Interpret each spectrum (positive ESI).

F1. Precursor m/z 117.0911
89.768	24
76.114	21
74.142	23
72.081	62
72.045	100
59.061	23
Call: Tentative composition C6H13O2+. May be an in-source fragment. Much of the strong signal is not assigned to this ion. RT 397 s. Collision energy 35.

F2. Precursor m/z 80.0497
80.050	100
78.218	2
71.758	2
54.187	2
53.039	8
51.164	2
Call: The ion is C5H6N+. A better scan would help confirm this. (p = 0.98). RT 394 s. Collision energy 35.
Annotated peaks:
53.039 C4H5+ loss of HCN
80.050 C5H6N+ precursor

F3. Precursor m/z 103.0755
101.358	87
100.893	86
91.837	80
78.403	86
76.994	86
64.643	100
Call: The ion is C5H11O2+. A better scan would help confirm this. Much of the strong signal is not assigned to this ion. RT 392 s. Collision energy 35.

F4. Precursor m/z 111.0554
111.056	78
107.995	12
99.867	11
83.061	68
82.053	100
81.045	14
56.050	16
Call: Likely Imidazole-4-acetaldehyde, O=CCc1c[nH]cn1 (C5H6N2O, [M+H]+). Likely class: Azoles. (p = 0.82). RT 390 s. Collision energy 35.
Annotated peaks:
56.050 C3H6N+ loss of C2HNO
81.045 C4H5N2+ loss of CH2O
83.061 C4H7N2+ loss of CO
111.056 C5H7N2O+ precursor
Structure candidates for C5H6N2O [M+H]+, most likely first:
Imidazole-4-acetaldehyde, O=CCc1c[nH]cn1: 0.82
other: 0.18

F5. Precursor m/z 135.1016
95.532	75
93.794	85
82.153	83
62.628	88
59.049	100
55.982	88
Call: The ion is C6H15O3+. A better scan would help confirm this. Much of the strong signal is not assigned to this ion. RT 401 s. Collision energy 35.

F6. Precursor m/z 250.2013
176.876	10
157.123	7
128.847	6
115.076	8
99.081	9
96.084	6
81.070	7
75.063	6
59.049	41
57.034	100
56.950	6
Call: Tentative composition C12H28NO4+. (p = 0.67). RT 395 s. Collision energy 35.
Annotated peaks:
57.034 C3H5O+
59.049 C3H7O+
81.070 C6H9+
99.081 C6H11O+
115.076 C6H11O2+
157.123 C9H17O2+ loss of C3H11NO2
Structure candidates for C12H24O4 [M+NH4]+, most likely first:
C=CCOCC(C)OCC(C)OCC(C)O: 0.31
2-[2-(2-prop-2-enoxypropoxy)propoxy]propan-1-ol, C=CCOC(C)COC(C)COC(C)CO: 0.05
other: 0.64

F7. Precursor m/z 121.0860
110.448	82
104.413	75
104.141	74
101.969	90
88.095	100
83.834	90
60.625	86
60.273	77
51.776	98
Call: Tentative composition C5H13O3+. Much of the strong signal is not assigned to this ion. RT 397 s. Collision energy 35.

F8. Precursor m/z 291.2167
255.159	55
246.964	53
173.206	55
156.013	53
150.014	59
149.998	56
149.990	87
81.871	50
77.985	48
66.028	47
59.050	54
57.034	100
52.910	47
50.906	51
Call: The ion is C15H31O5+. A better scan would help confirm this. Much of the strong signal is not assigned to this ion. RT 396 s. Collision energy 35.

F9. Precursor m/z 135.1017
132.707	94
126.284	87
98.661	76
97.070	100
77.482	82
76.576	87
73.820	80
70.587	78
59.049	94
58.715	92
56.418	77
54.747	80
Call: The ion is C6H15O3+. A better scan would help confirm this. Much of the strong signal is not assigned to this ion. RT 396 s. Collision energy 35.

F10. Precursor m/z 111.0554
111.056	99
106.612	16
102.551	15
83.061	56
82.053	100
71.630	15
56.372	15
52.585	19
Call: Likely Imidazole-4-acetaldehyde, O=CCc1c[nH]cn1 (C5H6N2O, [M+H]+). (p = 0.74). RT 401 s. Collision energy 35.
Annotated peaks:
83.061 C4H7N2+ loss of CO
111.056 C5H7N2O+ precursor
Structure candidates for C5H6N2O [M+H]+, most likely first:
Imidazole-4-acetaldehyde, O=CCc1c[nH]cn1: 0.74
other: 0.26

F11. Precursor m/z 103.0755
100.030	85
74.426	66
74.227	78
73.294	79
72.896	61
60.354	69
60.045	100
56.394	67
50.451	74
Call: C5H11O2+; most likely C5H10O2 as [M+H]+. No structure assigned. Much of the strong signal is not assigned to this ion. RT 397 s. Collision energy 35.

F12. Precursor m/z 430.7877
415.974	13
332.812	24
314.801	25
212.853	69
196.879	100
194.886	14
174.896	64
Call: Likely inorganic or metal-containing ion. (p = 0.80). RT 392 s. Collision energy 35.

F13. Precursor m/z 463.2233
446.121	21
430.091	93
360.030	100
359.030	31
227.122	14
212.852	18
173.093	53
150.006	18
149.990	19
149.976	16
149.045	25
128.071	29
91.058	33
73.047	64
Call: The ion is C18H32N5O9+. The selected precursor is its M+1 isotope peak. RT 390 s. Collision energy 35.

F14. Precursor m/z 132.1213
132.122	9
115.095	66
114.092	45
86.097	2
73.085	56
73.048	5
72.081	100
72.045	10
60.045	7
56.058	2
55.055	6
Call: N-acetylputrescine, CC(=O)NCCCCN; C6H14N2O, [M+H]+. No standard was run. The selected precursor is its M+1 isotope peak. (p = 0.93). RT 401 s. Collision energy 35.

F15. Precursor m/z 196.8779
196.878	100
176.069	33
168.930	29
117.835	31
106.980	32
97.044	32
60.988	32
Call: Likely inorganic or metal-containing ion. A better scan would help confirm this. (p = 0.78). RT 392 s. Collision energy 35.

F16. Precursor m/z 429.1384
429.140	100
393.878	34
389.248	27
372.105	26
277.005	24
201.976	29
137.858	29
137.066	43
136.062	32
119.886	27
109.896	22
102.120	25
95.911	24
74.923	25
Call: The ion is C15H26KN4O8+. Another ion of the same compound would help confirm this. RT 391 s. Collision energy 35.

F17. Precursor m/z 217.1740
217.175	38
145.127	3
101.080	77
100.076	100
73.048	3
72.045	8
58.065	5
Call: Tentatively N-[3-(3-acetamidopropylamino)propyl]acetamide, CC(=O)NCCCNCCCNC(C)=O (C10H21N3O2, [M+H]+). The selected precursor is its M+1 isotope peak. (p = 0.60). RT 393 s. Collision energy 35.

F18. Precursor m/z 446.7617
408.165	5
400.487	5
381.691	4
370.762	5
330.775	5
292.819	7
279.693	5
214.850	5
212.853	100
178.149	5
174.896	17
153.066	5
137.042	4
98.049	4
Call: Likely inorganic or metal-containing ion. A better scan would help confirm this. (p = 0.78). RT 392 s. Collision energy 35.

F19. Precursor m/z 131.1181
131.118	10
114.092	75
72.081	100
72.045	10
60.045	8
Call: Likely N-acetylputrescine, CC(=O)NCCCCN (C6H14N2O, [M+H]+). (p = 0.83). RT 400 s. Collision energy 35.
Annotated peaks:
60.045 C2H6NO+ loss of C4H9N
72.045 C3H6NO+ loss of C3H9N
72.081 C4H10N+ (piece *CCCCN)
114.092 C6H12NO+ loss of NH3
131.118 C6H15N2O+ precursor
Structure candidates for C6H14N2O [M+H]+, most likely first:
N-acetylputrescine, CC(=O)NCCCCN: 0.83
other: 0.17

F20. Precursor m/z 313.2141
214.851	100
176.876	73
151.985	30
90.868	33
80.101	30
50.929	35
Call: The ion is C16H34KO3+. Another ion of the same compound would help confirm this. Much of the strong signal is not assigned to this ion. RT 399 s. Collision energy 35.

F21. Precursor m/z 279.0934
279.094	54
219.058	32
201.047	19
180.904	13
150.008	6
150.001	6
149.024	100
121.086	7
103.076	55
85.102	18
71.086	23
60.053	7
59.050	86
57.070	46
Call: Tentative composition C18H16OP+. The spectrum may be mixed. RT 394 s. Collision energy 35.

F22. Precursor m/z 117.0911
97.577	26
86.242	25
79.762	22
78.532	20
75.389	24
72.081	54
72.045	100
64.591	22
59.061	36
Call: Tentative composition C6H13O2+. May be an in-source fragment. Much of the strong signal is not assigned to this ion. RT 392 s. Collision energy 35.

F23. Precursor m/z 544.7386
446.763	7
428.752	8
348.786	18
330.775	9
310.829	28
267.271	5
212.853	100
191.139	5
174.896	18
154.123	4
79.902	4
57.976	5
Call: Likely inorganic or metal-containing ion. (p = 0.80). RT 390 s. Collision energy 35.

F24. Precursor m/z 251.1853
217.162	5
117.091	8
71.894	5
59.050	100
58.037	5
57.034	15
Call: Tentatively Tetrapropylene glycol, CC(O)COC(C)COC(C)COC(C)CO or a related isomer (C12H26O5, [M+H]+). (p = 0.51). RT 391 s. Collision energy 35.
Annotated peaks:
57.034 C3H5O+
59.050 C3H7O+
117.091 C6H13O2+
Structure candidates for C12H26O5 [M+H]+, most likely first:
Tetrapropylene glycol, CC(O)COC(C)COC(C)COC(C)CO: 0.38
CC(O)COCC(C)OC(C)COCC(C)O: 0.07
1-[2-[2-(2-hydroxypropoxy)propoxy]propoxy]propan-2-ol, CC(O)COCC(C)OCC(C)OCC(C)O: 0.06
3-[3-[3-(3-hydroxypropoxy)propoxy]propoxy]propan-1-ol, OCCCOCCCOCCCOCCCO: 0.04
other: 0.45

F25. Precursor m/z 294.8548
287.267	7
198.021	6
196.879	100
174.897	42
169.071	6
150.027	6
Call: Likely inorganic or metal-containing ion. (p = 0.65). RT 393 s. Collision energy 35.

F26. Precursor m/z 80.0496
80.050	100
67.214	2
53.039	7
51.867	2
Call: The ion is C5H6N+. A better scan would help confirm this. (p = 0.98). RT 389 s. Collision energy 35.
Annotated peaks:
53.039 C4H5+ loss of HCN
80.050 C5H6N+ precursor

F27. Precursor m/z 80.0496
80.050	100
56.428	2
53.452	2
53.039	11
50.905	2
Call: The ion is C5H6N+. A better scan would help confirm this. (p = 0.98). RT 400 s. Collision energy 35.
Annotated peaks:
53.039 C4H5+ loss of HCN
80.050 C5H6N+ precursor

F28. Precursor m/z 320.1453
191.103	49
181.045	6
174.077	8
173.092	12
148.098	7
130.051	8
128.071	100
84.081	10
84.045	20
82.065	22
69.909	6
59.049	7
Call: Tentatively gamma-glutamyl-meso-diaminopimelic acid, NC(CCCC(NC(=O)CCC(N)C(=O)O)C(=O)O)C(=O)O (C12H21N3O7, [M+H]+). (p = 0.67). RT 393 s. Collision energy 35.
Annotated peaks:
59.049 C3H7O+
82.065 C5H8N+
84.045 C4H6NO+
84.081 C5H10N+
128.071 C6H10NO2+
130.051 C5H8NO3+
148.098 C6H14NO3+
173.092 C7H13N2O3+
174.077 C7H12NO4+
191.103 C7H15N2O4+
Structure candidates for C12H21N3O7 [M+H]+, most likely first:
gamma-glutamyl-meso-diaminopimelic acid, NC(CCCC(NC(=O)CCC(N)C(=O)O)C(=O)O)C(=O)O: 0.67
NC(CCCC(N)C(=O)OC(=O)C(N)CCC(=O)O)C(=O)O: 0.04
other: 0.29

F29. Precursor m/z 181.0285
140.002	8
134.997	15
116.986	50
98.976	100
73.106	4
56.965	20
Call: Likely inorganic or metal-containing ion. (p = 0.80). RT 399 s. Collision energy 35.

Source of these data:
Sample origin: Vibrio cholerae
Acquired on: Thermo Fusion Orbitrap
Material: bacterial cells
Strain: N16961 background
Method: hilic pos
This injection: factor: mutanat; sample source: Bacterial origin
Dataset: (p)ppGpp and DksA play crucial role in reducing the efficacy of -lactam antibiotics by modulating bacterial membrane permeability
